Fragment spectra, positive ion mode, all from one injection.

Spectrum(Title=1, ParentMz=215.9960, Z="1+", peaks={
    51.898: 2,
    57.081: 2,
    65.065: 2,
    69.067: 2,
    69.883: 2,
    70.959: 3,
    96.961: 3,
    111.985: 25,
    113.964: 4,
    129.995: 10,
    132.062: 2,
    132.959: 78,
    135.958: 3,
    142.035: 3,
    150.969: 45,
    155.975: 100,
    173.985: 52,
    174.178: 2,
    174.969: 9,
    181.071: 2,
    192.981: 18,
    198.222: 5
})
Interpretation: Likely inorganic or metal-containing ion. (p = 0.80). Elutes at 514 s.

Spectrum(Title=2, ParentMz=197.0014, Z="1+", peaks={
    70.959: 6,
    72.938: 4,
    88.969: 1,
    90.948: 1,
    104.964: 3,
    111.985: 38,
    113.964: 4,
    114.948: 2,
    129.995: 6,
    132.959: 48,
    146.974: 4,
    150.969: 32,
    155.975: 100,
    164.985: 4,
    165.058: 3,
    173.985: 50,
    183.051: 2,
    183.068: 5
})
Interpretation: Likely inorganic or metal-containing ion. (p = 0.80). Elutes at 514 s.

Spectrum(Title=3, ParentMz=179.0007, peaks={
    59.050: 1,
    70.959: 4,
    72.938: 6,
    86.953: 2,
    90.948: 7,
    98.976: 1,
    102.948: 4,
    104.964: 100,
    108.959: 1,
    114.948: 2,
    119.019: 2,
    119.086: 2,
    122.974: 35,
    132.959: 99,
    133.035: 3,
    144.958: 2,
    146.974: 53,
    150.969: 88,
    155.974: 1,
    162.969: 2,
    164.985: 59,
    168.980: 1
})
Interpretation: Likely inorganic or metal-containing ion. (p = 0.80). Elutes at 515 s.

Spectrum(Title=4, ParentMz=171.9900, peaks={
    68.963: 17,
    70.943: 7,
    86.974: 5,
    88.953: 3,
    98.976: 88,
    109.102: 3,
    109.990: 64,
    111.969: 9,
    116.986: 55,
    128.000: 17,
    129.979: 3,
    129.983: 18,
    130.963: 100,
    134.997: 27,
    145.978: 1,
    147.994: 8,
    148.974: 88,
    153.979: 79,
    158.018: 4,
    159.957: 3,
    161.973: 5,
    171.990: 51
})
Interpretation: Likely inorganic or metal-containing ion. (p = 0.80). Elutes at 515 s.

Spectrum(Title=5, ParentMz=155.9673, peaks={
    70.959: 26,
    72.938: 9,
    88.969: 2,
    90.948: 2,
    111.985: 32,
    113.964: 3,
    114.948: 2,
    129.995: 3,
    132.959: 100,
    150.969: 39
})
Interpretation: Likely inorganic or metal-containing ion. (p = 0.80). Elutes at 517 s.

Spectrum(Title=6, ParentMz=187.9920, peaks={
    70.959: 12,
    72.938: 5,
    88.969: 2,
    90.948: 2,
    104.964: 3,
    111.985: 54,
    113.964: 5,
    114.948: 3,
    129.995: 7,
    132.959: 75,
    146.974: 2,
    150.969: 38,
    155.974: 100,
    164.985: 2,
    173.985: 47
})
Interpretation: Likely inorganic or metal-containing ion. (p = 0.65). Elutes at 518 s.

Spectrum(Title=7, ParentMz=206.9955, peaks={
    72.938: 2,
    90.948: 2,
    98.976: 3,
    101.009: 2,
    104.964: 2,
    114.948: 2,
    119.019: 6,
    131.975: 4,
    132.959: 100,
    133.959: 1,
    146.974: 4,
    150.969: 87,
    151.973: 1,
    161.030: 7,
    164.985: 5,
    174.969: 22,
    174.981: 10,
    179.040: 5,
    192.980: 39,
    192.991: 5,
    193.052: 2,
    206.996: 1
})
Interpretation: Likely inorganic or metal-containing ion. (p = 0.80). Elutes at 518 s.

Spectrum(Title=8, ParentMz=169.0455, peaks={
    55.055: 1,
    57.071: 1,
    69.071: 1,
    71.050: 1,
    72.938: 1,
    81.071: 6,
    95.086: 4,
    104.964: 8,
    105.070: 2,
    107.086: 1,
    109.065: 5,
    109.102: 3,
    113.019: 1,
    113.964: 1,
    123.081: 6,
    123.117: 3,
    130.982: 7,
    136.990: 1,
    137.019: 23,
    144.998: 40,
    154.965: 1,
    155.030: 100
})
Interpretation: Neutral losses: CH4O to 137.019. Small ions: 81.071 C6H9+. No formula scored well. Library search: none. Elutes at 518 s.

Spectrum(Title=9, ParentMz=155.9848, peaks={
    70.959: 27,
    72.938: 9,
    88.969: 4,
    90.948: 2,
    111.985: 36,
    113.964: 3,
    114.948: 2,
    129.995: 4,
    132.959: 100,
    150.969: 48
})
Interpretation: Likely inorganic or metal-containing ion. (p = 0.80). Elutes at 521 s.

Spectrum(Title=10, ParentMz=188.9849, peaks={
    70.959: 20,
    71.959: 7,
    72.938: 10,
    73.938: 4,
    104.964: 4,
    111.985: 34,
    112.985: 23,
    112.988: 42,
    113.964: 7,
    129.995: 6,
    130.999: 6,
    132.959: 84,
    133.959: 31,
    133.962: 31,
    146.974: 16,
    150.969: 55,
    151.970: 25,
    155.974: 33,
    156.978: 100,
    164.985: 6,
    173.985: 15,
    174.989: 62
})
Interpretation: Likely inorganic or metal-containing ion. (p = 0.80). Elutes at 522 s.

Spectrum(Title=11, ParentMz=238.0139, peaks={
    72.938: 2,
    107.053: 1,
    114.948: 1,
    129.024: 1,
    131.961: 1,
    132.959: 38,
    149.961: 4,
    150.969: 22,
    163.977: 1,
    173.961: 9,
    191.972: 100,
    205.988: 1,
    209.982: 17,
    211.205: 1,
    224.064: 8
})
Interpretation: Likely inorganic or metal-containing ion. (p = 0.80). Elutes at 526 s.

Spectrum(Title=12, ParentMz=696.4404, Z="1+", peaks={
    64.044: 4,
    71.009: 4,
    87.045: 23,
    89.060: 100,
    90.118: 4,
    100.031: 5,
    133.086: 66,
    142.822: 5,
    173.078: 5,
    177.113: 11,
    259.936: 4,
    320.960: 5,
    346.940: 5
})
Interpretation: Likely HO-PEG15-OH, OCCOCCOCCOCCOCCOCCOCCOCCOCCOCCOCCOCCOCCOCCOCCO (C30H62O16, [M+NH4]+). (p = 0.87). Elutes at 529 s.
Candidates for C30H62O16 [M+NH4]+, with the chance of each: HO-PEG15-OH, OCCOCCOCCOCCOCCOCCOCCOCCOCCOCCOCCOCCOCCOCCOCCO (0.87) | not listed (0.13)
Annotated peaks: 87.045 C4H7O2+ | 89.060 C4H9O2+ | 133.086 C6H13O3+ | 177.113 C8H17O4+

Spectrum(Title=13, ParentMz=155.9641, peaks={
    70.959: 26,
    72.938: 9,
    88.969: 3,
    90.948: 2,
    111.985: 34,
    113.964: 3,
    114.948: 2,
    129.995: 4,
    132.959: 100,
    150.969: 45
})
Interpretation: Likely inorganic or metal-containing ion. (p = 0.80). Elutes at 535 s.

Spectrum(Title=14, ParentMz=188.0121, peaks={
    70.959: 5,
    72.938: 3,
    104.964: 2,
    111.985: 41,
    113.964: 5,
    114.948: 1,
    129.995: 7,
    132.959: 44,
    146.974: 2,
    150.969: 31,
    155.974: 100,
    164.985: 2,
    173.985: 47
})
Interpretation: Likely inorganic or metal-containing ion. (p = 0.80). Elutes at 535 s.

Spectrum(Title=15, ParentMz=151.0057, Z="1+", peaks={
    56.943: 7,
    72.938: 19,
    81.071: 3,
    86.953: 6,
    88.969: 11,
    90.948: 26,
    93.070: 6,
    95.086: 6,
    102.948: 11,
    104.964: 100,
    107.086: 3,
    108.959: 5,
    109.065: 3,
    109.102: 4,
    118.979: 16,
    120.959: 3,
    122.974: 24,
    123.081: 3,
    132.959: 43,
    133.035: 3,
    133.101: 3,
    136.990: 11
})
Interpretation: Likely inorganic or metal-containing ion. (p = 0.80). Elutes at 538 s.

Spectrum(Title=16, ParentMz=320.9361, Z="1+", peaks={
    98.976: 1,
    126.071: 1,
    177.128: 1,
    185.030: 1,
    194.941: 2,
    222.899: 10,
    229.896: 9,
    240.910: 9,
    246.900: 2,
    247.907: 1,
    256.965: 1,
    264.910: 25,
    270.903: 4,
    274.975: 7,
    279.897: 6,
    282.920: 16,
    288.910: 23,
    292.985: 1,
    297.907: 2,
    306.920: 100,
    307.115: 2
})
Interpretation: Likely inorganic or metal-containing ion. (p = 0.80). Elutes at 540 s.

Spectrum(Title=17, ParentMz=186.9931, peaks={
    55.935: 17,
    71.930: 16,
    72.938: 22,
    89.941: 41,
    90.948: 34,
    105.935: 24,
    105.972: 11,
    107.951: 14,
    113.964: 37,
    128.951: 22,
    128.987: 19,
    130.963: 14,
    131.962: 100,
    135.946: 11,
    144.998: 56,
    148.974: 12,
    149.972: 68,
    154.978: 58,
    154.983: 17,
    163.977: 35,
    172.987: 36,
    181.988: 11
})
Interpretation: Likely inorganic or metal-containing ion. (p = 0.80). Elutes at 540 s.

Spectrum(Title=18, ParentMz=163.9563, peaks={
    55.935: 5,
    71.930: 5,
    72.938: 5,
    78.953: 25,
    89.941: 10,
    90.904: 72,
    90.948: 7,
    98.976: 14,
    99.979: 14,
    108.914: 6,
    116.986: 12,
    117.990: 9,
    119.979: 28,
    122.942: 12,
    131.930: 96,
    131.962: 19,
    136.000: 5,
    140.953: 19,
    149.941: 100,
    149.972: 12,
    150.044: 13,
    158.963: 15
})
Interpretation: Likely inorganic or metal-containing ion. (p = 0.80). Elutes at 541 s.

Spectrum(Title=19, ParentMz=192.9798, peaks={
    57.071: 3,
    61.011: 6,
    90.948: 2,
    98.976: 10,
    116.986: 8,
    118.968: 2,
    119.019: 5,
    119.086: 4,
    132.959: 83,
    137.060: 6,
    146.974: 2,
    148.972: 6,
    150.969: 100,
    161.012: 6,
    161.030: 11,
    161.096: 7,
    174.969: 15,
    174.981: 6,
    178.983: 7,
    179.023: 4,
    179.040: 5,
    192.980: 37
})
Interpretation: Reads as iron adduct ion (FeC4H9O5+). (p = 0.91). Elutes at 542 s.

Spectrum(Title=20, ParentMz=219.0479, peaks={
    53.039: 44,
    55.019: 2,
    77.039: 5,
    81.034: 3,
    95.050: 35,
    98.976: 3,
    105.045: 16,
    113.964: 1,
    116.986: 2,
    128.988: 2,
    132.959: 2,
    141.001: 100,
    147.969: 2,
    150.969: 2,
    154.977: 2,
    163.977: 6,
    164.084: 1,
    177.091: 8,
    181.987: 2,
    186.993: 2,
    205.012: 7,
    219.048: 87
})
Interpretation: [M+H]+ of C12H10O2S; a weak lead is Diphenylsulfone, O=S(=O)(c1ccccc1)c1ccccc1 or something close to it. Class: Benzene and substituted derivatives. (p = 0.60). Elutes at 542 s.
Candidates for C12H10O2S [M+H]+, with the chance of each: Diphenylsulfone, O=S(=O)(c1ccccc1)c1ccccc1 (0.45) | not listed (0.55)
Annotated peaks: 53.039 C4H5+ | 77.039 C6H5+ | 95.050 C6H7O+ | 141.001 C6H5O2S+ (C6H6 lost) | 219.048 C12H11O2S+ (precursor)

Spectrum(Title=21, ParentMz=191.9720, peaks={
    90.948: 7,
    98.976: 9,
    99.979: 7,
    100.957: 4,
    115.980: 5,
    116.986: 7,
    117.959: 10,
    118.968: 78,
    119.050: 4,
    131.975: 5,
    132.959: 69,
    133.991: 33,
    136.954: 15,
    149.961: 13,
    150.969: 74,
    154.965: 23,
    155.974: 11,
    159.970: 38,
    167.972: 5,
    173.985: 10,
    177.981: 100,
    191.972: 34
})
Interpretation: Likely inorganic or metal-containing ion. (p = 0.80). Elutes at 543 s.

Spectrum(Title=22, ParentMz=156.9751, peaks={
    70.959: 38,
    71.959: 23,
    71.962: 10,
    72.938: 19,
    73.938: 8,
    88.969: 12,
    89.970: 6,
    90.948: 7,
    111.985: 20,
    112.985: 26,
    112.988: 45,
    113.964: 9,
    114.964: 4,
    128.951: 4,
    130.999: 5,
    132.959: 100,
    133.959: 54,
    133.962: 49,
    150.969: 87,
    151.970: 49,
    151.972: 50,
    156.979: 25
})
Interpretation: Likely inorganic or metal-containing ion. (p = 0.80). Elutes at 543 s.

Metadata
Acquired on: Q Exactive
Study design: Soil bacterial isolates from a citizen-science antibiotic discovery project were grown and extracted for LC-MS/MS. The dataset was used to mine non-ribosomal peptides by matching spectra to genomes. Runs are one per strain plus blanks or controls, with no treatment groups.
Run type: blank
Data set: Tiny Earth JGI strains Batch 1
